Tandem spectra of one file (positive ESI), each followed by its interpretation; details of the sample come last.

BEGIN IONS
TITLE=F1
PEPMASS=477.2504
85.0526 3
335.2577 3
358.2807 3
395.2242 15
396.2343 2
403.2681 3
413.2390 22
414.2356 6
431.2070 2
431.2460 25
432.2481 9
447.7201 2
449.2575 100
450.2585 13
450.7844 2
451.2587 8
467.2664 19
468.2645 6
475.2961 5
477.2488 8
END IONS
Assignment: Mass differences fit CO to 449.2575, CH2O2 to 431.2460. Candidate ion formulas, none certain: C25H38N2O5P+, score 0.18. Retention time: 6.8 min.

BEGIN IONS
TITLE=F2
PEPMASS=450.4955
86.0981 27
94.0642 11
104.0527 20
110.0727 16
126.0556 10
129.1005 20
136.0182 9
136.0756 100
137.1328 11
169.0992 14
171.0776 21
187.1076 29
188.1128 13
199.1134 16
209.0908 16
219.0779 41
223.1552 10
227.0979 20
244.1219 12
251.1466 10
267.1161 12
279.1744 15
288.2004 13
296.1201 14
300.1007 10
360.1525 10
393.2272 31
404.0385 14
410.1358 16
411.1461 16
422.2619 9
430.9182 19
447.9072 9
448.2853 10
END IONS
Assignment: By mass alone: 137.1328 C10H17+, 126.0556 C6H8NO2+. Retention time: 3.7 min.

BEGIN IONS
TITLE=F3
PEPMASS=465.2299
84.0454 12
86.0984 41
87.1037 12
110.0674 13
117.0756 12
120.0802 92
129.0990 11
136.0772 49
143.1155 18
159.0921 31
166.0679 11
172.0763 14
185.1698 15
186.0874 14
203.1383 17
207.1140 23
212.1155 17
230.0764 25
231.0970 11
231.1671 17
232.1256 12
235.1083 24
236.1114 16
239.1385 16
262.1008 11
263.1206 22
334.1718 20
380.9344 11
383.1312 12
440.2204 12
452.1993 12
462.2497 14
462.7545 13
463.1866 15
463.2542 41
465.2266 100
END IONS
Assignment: By mass alone: 120.0802 C8H10N+, 84.0454 C4H6NO+. Commonly read as 120.0802 (phenylalanine immonium), though other structures fit. Retention time: 3.0 min.

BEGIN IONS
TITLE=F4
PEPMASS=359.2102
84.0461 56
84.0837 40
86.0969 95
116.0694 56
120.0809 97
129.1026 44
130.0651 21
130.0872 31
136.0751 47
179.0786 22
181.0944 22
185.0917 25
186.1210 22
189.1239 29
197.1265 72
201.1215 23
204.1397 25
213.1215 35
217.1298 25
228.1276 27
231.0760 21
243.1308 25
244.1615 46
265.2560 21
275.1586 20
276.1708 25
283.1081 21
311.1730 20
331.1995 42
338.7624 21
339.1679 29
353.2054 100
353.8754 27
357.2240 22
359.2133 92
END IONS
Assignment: By mass alone: 130.0872 C6H12NO2+, 130.0651 C9H8N+, 120.0809 C8H10N+, 116.0694 C5H10NO2+, 86.0969 C5H12N+. Commonly read as 130.0651 (indole methylene), 120.0809 (phenylalanine immonium), 86.0969 (leucine or isoleucine immonium), though other structures fit. Retention time: 3.0 min.

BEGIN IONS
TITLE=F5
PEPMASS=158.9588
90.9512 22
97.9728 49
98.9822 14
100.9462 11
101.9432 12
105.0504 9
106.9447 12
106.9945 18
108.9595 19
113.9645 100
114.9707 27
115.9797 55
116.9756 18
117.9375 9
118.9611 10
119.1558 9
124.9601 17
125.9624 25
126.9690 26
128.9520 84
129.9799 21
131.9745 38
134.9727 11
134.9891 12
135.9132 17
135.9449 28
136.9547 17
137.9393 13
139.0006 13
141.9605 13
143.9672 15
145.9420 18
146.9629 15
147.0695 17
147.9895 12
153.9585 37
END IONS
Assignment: Reads as inorganic or metal-containing ion. A better scan would help confirm this. Retention time: 15.0 min.

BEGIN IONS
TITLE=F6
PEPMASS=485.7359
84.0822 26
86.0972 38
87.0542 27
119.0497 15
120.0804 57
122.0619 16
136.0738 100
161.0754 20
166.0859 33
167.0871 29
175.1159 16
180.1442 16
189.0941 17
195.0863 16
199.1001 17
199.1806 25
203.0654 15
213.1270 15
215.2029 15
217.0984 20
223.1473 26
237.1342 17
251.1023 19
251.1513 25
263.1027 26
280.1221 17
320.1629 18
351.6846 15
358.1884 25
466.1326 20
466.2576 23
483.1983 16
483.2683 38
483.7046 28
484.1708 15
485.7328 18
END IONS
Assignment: By mass alone: 120.0804 C8H10N+, 87.0542 C3H7N2O+, 86.0972 C5H12N+. Commonly read as 120.0804 (phenylalanine immonium), 86.0972 (leucine or isoleucine immonium), though other structures fit. Retention time: 3.1 min.

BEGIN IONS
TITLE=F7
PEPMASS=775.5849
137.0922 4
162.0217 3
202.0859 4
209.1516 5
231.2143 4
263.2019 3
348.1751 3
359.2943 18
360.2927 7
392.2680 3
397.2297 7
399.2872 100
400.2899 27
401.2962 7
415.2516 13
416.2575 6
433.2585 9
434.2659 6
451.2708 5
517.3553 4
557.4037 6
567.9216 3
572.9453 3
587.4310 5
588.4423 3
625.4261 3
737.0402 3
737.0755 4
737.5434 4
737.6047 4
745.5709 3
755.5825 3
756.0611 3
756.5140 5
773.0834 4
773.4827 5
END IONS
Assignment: Ion formula probably C48H80NaO6+. Retention time: 8.3 min.

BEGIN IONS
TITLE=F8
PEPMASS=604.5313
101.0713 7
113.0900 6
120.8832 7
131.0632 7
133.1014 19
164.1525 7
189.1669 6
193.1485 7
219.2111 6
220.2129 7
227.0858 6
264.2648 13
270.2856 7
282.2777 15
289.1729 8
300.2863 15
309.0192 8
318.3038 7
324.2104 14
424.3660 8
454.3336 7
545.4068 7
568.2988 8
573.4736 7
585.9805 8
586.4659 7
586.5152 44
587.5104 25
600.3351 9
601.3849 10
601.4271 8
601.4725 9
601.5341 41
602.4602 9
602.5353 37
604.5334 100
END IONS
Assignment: Ion formula probably C38H70NO4+. Retention time: 12.8 min.

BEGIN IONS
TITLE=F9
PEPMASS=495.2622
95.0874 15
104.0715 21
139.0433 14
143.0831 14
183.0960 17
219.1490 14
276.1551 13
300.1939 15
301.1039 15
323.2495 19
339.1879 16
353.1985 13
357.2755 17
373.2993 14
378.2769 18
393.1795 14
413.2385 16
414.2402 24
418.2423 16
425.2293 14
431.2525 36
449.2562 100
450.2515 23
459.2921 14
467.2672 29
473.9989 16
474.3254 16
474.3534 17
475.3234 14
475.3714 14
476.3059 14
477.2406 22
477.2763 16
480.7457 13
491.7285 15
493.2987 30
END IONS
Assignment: Mass differences fit CO to 467.2672, CH2O2 to 449.2562. By mass alone: 104.0715 C4H10NO2+. Retention time: 6.7 min.

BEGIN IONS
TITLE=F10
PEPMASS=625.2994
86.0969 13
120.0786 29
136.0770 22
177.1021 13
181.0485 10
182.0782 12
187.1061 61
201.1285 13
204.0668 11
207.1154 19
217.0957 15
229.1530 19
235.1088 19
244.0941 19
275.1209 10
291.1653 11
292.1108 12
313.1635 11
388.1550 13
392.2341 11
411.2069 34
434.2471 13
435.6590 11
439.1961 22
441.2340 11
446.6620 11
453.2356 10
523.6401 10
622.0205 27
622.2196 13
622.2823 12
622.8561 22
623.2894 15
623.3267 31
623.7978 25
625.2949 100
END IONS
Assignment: Ion formula probably C36H41N4O6+. This spectrum alone may not be enough to confirm it. Retention time: 3.2 min.
Structure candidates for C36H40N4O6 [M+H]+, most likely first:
  C=Cc1c(C)c2cc3nc(c(CC(=O)OC)c4nc(cc5[nH]c(cc1[nH]2)c(C)c5CC)C(C)=C4C(=O)O)C(CCC(=O)OC)C3C: 10%
  other: 90%

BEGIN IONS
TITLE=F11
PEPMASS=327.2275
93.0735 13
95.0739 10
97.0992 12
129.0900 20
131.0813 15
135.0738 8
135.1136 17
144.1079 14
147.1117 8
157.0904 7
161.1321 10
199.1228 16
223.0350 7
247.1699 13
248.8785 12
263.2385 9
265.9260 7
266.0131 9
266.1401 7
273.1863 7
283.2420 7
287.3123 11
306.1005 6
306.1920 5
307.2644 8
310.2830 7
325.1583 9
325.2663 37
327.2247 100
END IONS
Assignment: By mass alone: 161.1321 C12H17+, 147.1117 C6H15N2O2+. Retention time: 9.9 min.

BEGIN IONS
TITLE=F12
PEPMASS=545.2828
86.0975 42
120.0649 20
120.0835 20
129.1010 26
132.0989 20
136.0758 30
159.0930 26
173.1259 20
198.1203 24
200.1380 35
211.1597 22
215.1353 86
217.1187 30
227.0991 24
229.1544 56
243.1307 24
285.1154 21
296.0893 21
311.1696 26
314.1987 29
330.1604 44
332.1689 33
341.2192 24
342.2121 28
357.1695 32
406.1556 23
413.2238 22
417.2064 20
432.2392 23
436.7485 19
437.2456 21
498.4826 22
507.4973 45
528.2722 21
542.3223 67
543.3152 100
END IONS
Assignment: By mass alone: 120.0649 C4H10NO3+, 86.0975 C5H12N+. Commonly read as 86.0975 (leucine or isoleucine immonium), though other structures fit. Retention time: 2.8 min.

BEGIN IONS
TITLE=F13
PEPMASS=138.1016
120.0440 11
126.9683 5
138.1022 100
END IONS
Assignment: Ion formula probably C7H12N3+. Retention time: 12.8 min.

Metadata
Organism or sample type: Mus musculus
Mass spectrometer: maXis
Method: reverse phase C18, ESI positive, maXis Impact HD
Genotype: Pigr knockout
Health: T1d, NASH driven HCC
Extract: ethanol-water (9:1)
Treatment: high-fat diet
Antibiotics: none
Strain: C57Bl/6
Time: 6 months
Material: feces
Project: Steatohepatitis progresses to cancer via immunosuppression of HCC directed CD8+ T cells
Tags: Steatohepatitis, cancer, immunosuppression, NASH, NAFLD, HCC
